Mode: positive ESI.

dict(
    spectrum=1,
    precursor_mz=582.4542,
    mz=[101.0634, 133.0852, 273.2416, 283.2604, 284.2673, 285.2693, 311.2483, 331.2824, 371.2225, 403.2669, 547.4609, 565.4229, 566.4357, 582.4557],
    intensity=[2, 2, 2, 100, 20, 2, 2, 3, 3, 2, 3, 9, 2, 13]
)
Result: Likely CCCCCCCCCCCCCCCC(=O)OCCOCCOCCOCCOCCOCCOCCO or a close isomer (C30H60O9, [M+NH4]+). Class: Fatty Acyls. tR 31.3 min.
Annotated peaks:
- m/z 283.2604 C18H35O2+
- m/z 565.4229 C30H61O9+ loss of NH3
- m/z 582.4557 precursor
Ranked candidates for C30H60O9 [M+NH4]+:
- CCCCCCCCCCCCCCCC(=O)OCCOCCOCCOCCOCCOCCOCCO: 0.73
- not listed: 0.27

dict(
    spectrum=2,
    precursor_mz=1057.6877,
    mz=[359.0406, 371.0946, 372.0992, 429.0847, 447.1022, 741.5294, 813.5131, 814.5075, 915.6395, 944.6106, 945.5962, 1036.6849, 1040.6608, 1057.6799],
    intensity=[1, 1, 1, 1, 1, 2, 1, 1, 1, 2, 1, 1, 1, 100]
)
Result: Ion formula probably C53H94N8NaO12+. This scan alone may not settle the call. tR 32.0 min.
Annotated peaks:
- m/z 1040.6608 C53H91N7NaO12+ loss of NH3
- m/z 1057.6799 precursor
Ranked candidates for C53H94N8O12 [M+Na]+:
- Lichenysin G15, CCC(C)C1NC(=O)C(CC(C)C)NC(=O)C(CC(=O)O)NC(=O)C(C(C)C)NC(=O)C(CC(C)C)NC(=O)C(CC(C)C)NC(=O)C(CCC(N)=O)NC(=O)CC(CCCCCCCCCC(C)C)OC1=O: 0.08
- Bacilohydrin A, CCC(C)CCCCCCCCC1CC(=O)NC(CCC(N)=O)C(=O)NC(CC(C)C)C(=O)NC(CC(C)C)C(=O)NC(C(C)C)C(=O)NC(CC(=O)O)C(=O)NC(CC(C)C)C(=O)NC(C(C)CC)C(=O)O1: 0.05
- not listed: 0.87

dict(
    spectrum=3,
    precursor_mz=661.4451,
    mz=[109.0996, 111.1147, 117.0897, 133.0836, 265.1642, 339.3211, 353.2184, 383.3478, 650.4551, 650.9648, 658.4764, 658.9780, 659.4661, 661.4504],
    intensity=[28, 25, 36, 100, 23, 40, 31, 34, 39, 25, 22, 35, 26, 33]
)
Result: Small ions: 111.1147 C8H15+. No formula scored well. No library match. tR 32.1 min.

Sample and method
Organism: Bacteria (unidentified marine isolate)
MS platform: micrOTOF-Q II
This injection: insecticidal activity class: C; extract: ethyl acetate; material: bacterial culture extract; method: C18 reverse phase, ESI positive, micrOTOF-Q II; medium: A1 liquid medium
Title: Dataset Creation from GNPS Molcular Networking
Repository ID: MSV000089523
